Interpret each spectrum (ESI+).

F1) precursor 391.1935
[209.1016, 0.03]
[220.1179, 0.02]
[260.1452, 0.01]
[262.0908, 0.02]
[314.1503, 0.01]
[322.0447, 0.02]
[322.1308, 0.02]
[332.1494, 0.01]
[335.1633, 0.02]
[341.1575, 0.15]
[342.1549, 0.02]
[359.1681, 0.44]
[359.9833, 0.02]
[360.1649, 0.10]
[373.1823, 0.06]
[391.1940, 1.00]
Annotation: Losses from the precursor: H2O to 373.1823, CH4O to 359.1681. RT = 62 s

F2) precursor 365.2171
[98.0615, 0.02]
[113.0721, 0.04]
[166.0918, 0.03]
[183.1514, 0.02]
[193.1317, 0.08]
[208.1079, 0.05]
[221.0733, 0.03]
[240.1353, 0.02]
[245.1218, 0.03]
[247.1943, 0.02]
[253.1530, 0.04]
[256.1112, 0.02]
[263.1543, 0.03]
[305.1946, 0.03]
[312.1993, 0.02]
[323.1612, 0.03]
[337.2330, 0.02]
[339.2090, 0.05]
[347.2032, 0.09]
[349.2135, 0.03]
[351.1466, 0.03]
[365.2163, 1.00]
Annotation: Losses from the precursor: C2H4O2 to 305.1946. Low-mass fragments fit 113.0721 C5H9N2O+. RT = 83 s

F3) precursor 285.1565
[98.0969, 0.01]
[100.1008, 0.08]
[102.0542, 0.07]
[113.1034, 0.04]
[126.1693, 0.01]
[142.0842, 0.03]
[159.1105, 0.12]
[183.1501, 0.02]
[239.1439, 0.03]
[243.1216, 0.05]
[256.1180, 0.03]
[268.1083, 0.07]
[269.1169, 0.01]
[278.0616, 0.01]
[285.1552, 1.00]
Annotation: Low-mass fragments fit 102.0542 C4H8NO2+, 98.0969 C6H12N+. RT = 84 s

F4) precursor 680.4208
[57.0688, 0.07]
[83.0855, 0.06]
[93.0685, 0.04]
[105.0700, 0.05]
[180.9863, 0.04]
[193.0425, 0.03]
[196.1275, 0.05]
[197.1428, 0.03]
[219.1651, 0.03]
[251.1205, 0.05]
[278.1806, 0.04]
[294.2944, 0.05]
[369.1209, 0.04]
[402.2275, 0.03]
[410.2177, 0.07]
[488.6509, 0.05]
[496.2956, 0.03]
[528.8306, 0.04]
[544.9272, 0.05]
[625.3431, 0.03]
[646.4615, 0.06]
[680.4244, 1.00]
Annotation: Low-mass fragments fit 105.0700 C8H9+, 83.0855 C6H11+, 57.0688 C4H9+. RT = 168 s

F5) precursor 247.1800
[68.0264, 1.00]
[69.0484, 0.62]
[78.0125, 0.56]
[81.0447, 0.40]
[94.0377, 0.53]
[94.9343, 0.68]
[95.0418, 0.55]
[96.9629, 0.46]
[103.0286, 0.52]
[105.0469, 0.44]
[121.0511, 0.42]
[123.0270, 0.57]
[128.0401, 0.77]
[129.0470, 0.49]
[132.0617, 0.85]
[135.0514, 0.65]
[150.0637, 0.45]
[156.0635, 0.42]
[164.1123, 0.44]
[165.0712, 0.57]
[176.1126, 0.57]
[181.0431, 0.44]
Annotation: Low-mass fragments fit 81.0447 C4H5N2+. RT = 105 s

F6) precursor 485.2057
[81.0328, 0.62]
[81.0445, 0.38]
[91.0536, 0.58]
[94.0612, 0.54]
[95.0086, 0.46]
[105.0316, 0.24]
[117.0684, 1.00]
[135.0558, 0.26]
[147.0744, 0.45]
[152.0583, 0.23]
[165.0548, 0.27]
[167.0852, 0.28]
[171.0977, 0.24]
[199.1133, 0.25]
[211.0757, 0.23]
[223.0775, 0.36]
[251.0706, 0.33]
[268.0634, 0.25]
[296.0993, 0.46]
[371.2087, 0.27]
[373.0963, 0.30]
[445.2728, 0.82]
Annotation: Low-mass fragments fit 147.0744 C5H11N2O3+, 81.0445 C4H5N2+. RT = 131 s

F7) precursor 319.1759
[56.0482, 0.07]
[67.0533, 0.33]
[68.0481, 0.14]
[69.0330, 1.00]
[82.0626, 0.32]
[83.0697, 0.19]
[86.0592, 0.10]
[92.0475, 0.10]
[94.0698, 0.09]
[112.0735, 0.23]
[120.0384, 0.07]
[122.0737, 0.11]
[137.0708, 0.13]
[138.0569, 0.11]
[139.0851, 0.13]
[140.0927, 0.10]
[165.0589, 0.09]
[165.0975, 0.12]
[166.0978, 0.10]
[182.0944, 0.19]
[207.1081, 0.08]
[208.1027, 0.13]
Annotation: Low-mass fragments fit 86.0592 C4H8NO+, 56.0482 C3H6N+. RT = 68 s

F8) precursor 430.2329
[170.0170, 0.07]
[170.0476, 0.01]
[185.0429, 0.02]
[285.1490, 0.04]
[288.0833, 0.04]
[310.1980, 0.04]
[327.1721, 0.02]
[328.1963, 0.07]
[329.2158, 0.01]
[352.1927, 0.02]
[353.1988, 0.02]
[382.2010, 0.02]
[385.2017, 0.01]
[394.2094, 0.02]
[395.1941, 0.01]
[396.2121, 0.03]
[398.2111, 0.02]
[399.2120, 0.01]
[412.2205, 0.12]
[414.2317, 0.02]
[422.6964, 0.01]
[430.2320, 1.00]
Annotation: Losses from the precursor: H2O to 412.2205, H2O + NH3 to 395.1941, 2 H2O to 394.2094. RT = 81 s

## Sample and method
Organism or sample type: Antarctic bacteria
Mass spectrometer: Agilent QTOF
Medium: SCA
Treatment: untreated control
Title: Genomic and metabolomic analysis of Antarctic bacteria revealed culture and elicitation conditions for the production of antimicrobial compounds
Tags: Metabolome, Antarctic, Bacteria
